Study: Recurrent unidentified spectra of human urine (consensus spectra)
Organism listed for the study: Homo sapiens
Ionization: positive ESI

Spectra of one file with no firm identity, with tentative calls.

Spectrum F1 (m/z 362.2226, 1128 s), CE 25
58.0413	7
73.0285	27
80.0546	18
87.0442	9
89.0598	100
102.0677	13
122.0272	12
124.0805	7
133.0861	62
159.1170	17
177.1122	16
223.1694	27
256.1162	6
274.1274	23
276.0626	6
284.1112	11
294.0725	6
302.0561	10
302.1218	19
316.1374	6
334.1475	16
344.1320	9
By mass alone: 159.1170 C12H15+, 133.0861 C6H13O3+, 89.0598 C4H9O2+, 87.0442 C4H7O2+, 73.0285 C3H5O2+. No confident formula. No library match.

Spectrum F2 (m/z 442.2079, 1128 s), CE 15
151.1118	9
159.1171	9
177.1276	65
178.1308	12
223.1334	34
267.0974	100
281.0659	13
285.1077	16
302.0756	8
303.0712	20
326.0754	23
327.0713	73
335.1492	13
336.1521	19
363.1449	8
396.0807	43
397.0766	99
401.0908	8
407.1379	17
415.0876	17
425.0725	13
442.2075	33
By mass alone: 159.1171 C12H15+, 151.1118 C10H15O+. No confident formula. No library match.

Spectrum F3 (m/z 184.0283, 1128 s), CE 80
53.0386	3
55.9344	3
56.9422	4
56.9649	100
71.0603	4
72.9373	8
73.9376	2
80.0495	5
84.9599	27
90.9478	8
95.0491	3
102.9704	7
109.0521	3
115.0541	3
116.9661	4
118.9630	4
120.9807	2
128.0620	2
Reads as inorganic or metal-containing ion. Confidence 0.80.

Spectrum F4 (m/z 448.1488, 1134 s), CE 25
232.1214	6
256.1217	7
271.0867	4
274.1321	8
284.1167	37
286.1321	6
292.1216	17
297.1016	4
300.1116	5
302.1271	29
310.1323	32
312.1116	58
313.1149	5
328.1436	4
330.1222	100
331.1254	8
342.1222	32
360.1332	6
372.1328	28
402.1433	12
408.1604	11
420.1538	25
Neutral losses: CO to 420.1538, CH2O2 to 402.1433. Formula candidates: C22H23N3NaO6+ 0.12. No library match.

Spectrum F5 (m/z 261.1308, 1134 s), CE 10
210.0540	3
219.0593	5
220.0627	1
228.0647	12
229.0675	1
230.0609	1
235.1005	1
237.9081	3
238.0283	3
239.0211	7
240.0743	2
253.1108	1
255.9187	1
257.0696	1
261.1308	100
The ion is C10H22NaO6+. This ion alone may not settle the call.

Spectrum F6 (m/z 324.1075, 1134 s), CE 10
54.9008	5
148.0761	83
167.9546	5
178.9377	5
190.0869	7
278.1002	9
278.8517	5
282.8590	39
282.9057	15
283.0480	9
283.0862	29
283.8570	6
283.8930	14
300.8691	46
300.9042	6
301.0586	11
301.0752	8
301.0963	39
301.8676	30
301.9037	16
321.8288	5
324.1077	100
The ion is C15H18NO7+. This scan alone may not settle the call.

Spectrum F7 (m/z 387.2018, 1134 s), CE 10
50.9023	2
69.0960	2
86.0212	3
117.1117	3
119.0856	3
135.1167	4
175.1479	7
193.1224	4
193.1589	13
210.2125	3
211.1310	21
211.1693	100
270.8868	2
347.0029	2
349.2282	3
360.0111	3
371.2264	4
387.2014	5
Likely formula C19H30O8 ([M+H]+, ion C19H31O8+). Confidence 0.82.
Peaks:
- 175.1479 C13H19+
- 193.1589 C13H21O+
- 211.1693 C13H23O2+
- 387.2014 C19H31O8+ precursor

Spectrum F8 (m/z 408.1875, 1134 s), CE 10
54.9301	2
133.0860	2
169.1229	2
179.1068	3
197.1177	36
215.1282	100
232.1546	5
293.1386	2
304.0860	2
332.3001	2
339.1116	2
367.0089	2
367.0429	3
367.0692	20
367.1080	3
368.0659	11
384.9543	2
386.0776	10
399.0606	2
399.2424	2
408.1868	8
Likely formula C17H26O10 ([M+NH4]+, ion C17H30NO10+). This scan alone may not settle the call. Confidence 0.92.
Peaks:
- 197.1177 C11H17O3+
- 215.1282 C11H19O4+
- 232.1546 C11H22NO4+
- 408.1868 C17H30NO10+ precursor
